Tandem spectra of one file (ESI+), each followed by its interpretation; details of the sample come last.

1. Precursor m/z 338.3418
338.3422	999	precursor
321.3148	367	C22H41O+
303.3033	314
135.1172	197	C10H15+
121.1015	217	C9H13+
111.1173	197	C8H15+
97.1016	335	C7H13+
95.0860	258	C7H11+
83.0862	285	C6H11+
81.0705	291	C6H9+
Interpretation: Probably FA 22:1 amide, C22H43NO, as [M+H]+. Observed at 7.6 min.

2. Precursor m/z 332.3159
297.2789	913	C19H37O2+
265.2527	999	C18H33O+
247.2422	984	C18H31+
149.1327	324	C11H17+
135.1170	478	C10H15+
121.1015	387	C9H13+
97.1017	328	C7H13+
95.0861	379	C7H11+
83.0862	288	C6H11+
81.0706	344	C6H9+
Interpretation: [M+NH4]+ of C19H38O3; a weak lead is methyl 11-hydroxyoctadecanoate, CCCCCCCC(O)CCCCCCCCCC(=O)OC or something close to it. Observed at 8.6 min.
Chance of each structure for C19H38O3 [M+NH4]+: Methyl 12-hydroxyoctadecanoate, CCCCCCC(O)CCCCCCCCCCC(=O)OC, p=14%; methyl 10-hydroxyoctadecanoate, CCCCCCCCC(O)CCCCCCCCC(=O)OC, p=10%; methyl (9R)-9-hydroxyoctadecanoate, CCCCCCCCCC(O)CCCCCCCC(=O)OC, p=8%; methyl 11-hydroxyoctadecanoate, CCCCCCCC(O)CCCCCCCCCC(=O)OC, p=7%; methyl 13-hydroxyoctadecanoate, CCCCCC(O)CCCCCCCCCCCC(=O)OC, p=3%; none of these, p=58%

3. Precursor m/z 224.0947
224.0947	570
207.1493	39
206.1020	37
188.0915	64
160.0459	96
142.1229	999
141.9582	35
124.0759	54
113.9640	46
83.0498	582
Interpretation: Candidate ion formulas, none certain: C8H18NO4S+ (61% of fragment height). If C8H18NO4S+: main product ions: 188.0915 C8H14NO4+, 142.1229 C8H16NO+, 124.0759 C7H10NO+, 83.0498 C5H7O+. Observed at 1.0 min.

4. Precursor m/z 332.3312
332.3312	999	precursor
305.3145	17
305.2848	33
305.2468	27
240.2687	240	C16H34N+
91.0548	418	C7H7+
Interpretation: [M]+ of C23H42N; a weak lead is Benzyl-dimethyl-tetradecylammonium, CCCCCCCCCCCCCC[N+](C)(C)Cc1ccccc1 or something close to it. Observed at 7.4 min.
Chance of each structure: Benzyl-dimethyl-tetradecylammonium, CCCCCCCCCCCCCC[N+](C)(C)Cc1ccccc1 as [M]+, p=58%; Piptamine(antibiotic), CCCCCCCCCCCCCCCN(C)Cc1ccccc1 as [M+H]+, p=5%; N-benzylhexadecan-1-amine, CCCCCCCCCCCCCCCCNCc1ccccc1 as [M+H]+, p=3%; none of these, p=34%

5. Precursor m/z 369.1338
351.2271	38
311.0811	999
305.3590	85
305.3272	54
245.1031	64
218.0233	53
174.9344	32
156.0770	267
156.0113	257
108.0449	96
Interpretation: Small ions: 156.0770 C6H10N3O2+, 108.0449 C6H6NO+. Candidate ion formulas, none certain: C14H21N6O4S+ (69% of fragment height). Observed at 6.0 min.

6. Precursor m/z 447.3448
447.3469	999	precursor
293.1748	27	C17H25O4+
279.1589	24	C16H23O4+
265.1437	47	C15H21O4+
251.1278	98	C14H19O4+
237.1121	105	C13H17O4+
223.0966	125	C12H15O4+
209.0808	113	C11H13O4+
195.0655	131	C10H11O4+
181.0494	39	C9H9O4+
Interpretation: Tentative composition C28H47O4+. Observed at 8.7 min.

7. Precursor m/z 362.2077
362.2079	123	precursor
263.1389	473	C14H19N2O3+
247.1443	976	C14H19N2O2+
230.1176	362	C14H16NO2+
202.1225	84	C13H16NO+
201.1390	114	C13H17N2+
131.0495	67	C9H7O+
120.0811	999	C8H10N+
116.0710	699	C5H10NO2+
100.0761	156	C5H10NO+
Interpretation: [M+H]+ of C19H27N3O4; a weak lead is Val-Phe-Pro, CC(C)C(N)C(=O)NC(Cc1ccccc1)C(=O)N1CCCC1C(=O)O or something close to it. Observed at 4.2 min.

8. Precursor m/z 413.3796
413.3811	141	precursor
203.1435	85	C14H19O+
189.1275	803	C13H17O+
175.1112	91
151.0758	45
149.0963	999	C10H13O+
121.1023	37
109.0653	72	C7H9O+
97.0654	37
95.0859	51	C7H11+
Interpretation: [M+H-H2O]+ of C29H50O2; a weak lead is alpha-Tocopherol, Cc1c(C)c2c(c(C)c1O)CCC(C)(CCCC(C)CCCC(C)CCCC(C)C)O2 or something close to it. Likely class: Prenol lipids. Observed at 8.5 min.
Chance of each structure: alpha-Tocopherol, Cc1c(C)c2c(c(C)c1O)CCC(C)(CCCC(C)CCCC(C)CCCC(C)C)O2 as [M+H-H2O]+, p=61%; 2,5,7,8-tetramethyl-2-(4,8,12-trimethyltridecyl)chromene, Cc1cc(C)c2c(c1C)OC(C)(CCCC(C)CCCC(C)CCCC(C)C)C=C2 as [M+H]+ (in silico), p=4%; 2-hexadecyl-2,5,7,8-tetramethyl-3,4-dihydrochromen-6-ol, CCCCCCCCCCCCCCCCC1(C)CCc2c(C)c(O)c(C)c(C)c2O1 as [M+H-H2O]+, p=3%; Cc1cc(C)c2c(c1C)OC(C)(CCCC(C)CCCC(C)CCCC(C)C)C(O)C2 as [M+H-H2O]+, p=3%; Cc1c(C)c2c(c(C)c1O)CC(C)(CCCC(C)CCCC(C)CCCC(C)C)OC2 as [M+H-H2O]+, p=3%; none of these, p=26%

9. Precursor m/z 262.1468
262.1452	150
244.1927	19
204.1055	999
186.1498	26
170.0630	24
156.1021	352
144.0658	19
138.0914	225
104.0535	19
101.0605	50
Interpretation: Candidate ion formulas, none certain: C12H24NO3S+ (75% of fragment height). The first would be C12H23NO3S as [M+H]+. If C12H24NO3S+: fragment formulas: 204.1055 C9H18NO2S+, 156.1021 C8H14NO2+, 138.0914 C8H12NO+, 101.0605 C5H9O2+. Observed at 1.0 min.

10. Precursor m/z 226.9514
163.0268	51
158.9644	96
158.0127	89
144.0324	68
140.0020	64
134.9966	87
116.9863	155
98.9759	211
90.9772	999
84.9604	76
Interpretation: Likely salt cluster ion: C3HO4F3Na3+. Observed at 0.9 min.

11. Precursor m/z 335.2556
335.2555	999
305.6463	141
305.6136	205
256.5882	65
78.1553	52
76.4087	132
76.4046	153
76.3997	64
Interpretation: Composition C19H36NaO3+; not identified further. This ion alone may not settle the call. Observed at 8.8 min.

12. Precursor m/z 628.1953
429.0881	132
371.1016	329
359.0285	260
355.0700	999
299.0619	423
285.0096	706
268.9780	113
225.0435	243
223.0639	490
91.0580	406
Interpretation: Likely siloxane background ion. Observed at 9.1 min.

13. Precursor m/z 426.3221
373.2739	357	C24H37O3+
355.2633	999	C24H35O2+
337.2521	218	C24H33O+
319.2432	91
305.2473	83	C20H33O2+
213.1637	80	C16H21+
173.1329	70	C13H17+
161.1326	87	C12H17+
159.1171	197	C12H15+
145.1016	83	C11H13+
Interpretation: [M+NH4]+ of C24H40O5, probably Muricholic acid, CC(CCC(=O)O)C1CCC2C3C(O)C(O)C4CC(O)CCC4(C)C3CCC12C. Observed at 6.7 min.
Chance of each structure for C24H40O5 [M+NH4]+: Muricholic acid, CC(CCC(=O)O)C1CCC2C3C(O)C(O)C4CC(O)CCC4(C)C3CCC12C, p=71%; CC(CCC(=O)O)C1CCC2C3C(O)CC4CC(O)CCC4(C)C3C(O)CC12C, p=5%; none of these, p=24%

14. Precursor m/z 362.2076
362.2097	145	precursor
263.1390	465	C14H19N2O3+
247.1442	956	C14H19N2O2+
230.1175	374	C14H16NO2+
202.1234	87	C13H16NO+
201.1392	144	C13H17N2+
165.0759	86
120.0811	999	C8H10N+
116.0710	787	C5H10NO2+
100.0765	139	C5H10NO+
Interpretation: [M+H]+ of C19H27N3O4; a weak lead is Val-Phe-Pro, CC(C)C(N)C(=O)NC(Cc1ccccc1)C(=O)N1CCCC1C(=O)O or something close to it. Observed at 1.0 min.

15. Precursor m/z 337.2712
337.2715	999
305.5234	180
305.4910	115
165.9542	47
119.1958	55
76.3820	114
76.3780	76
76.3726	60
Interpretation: Composition C19H38NaO3+; not identified further. This ion alone may not settle the call. Observed at 8.6 min.

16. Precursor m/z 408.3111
408.3112	96	precursor
373.2739	362	C24H37O3+
355.2632	999	C24H35O2+
337.2527	453	C24H33O+
319.2427	116	C24H31+
227.1795	39
213.1634	65	C16H21+
159.1169	43	C12H15+
149.0968	50	C10H13O+
121.1017	37
Interpretation: [M+NH4]+ of C24H38O4; a weak lead is 7alpha-hydroxy-3-oxo-5beta-cholan-24-oate, CC(CCC(=O)O)C1CCC2C3C(O)CC4CC(=O)CCC4(C)C3CCC12C or something close to it. Likely class: Steroids and steroid derivatives. Observed at 7.7 min.
Chance of each structure for C24H38O4 [M+NH4]+: Apocholic acid, CC(CCC(=O)O)C1CCC2=C3CCC4CC(O)CCC4(C)C3CC(O)C21C, p=30%; 7alpha-hydroxy-3-oxo-5beta-cholan-24-oate, CC(CCC(=O)O)C1CCC2C3C(O)CC4CC(=O)CCC4(C)C3CCC12C, p=12%; none of these, p=58%

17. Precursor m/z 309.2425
277.2166	999	C18H29O2+
161.1329	193	C12H17+
151.1120	332	C10H15O+
149.1326	144	C11H17+
125.0965	162	C8H13O+
107.0859	264	C8H11+
95.0496	197	C6H7O+
93.0704	274	C7H9+
81.0705	275	C6H9+
79.0549	181	C6H7+
Interpretation: Probably FA 18:3;O methyl ester, C19H32O3, as [M+H]+. Observed at 8.4 min.

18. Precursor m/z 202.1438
202.1441	121	precursor
184.0965	17
161.0297	37
144.1021	999	C7H14NO2+
142.0351	40
126.0916	215	C7H12NO+
119.0194	42
102.0920	20
101.0603	59	C5H9O2+
98.0970	106	C6H12N+
Interpretation: [M+H]+ of C10H19NO3; best candidate, uncertain: CC(=O)CC(C)NC(C(=O)O)C(C)C. Likely class: Carboxylic acids and derivatives. Observed at 1.0 min.
Chance of each structure for C10H19NO3 [M+H]+: CC(=O)CC(C)NC(C(=O)O)C(C)C, p=65%; none of these, p=35%

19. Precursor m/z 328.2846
311.2581	177	C19H35O3+
279.2320	999	C18H31O2+
261.2214	253	C18H29O+
243.2110	182	C18H27+
147.1170	386	C11H15+
121.1016	217	C9H13+
109.1015	154	C8H13+
99.0809	317	C6H11O+
95.0861	332	C7H11+
81.0706	278	C6H9+
Interpretation: Likely formula C19H34O3 ([M+NH4]+, ion C19H38NO3+). Observed at 8.4 min.

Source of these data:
Species: Mus musculus
Instrument: Q Exactive
Study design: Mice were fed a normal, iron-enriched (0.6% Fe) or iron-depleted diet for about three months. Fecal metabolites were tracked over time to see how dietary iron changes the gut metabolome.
This injection: health: healthy; extract: methanol-water (4:1); material: feces; method: C18 reverse phase, positive ESI, Q Exactive; treatment: iron-enriched diet (0.6% Fe); time: day 8
Dataset: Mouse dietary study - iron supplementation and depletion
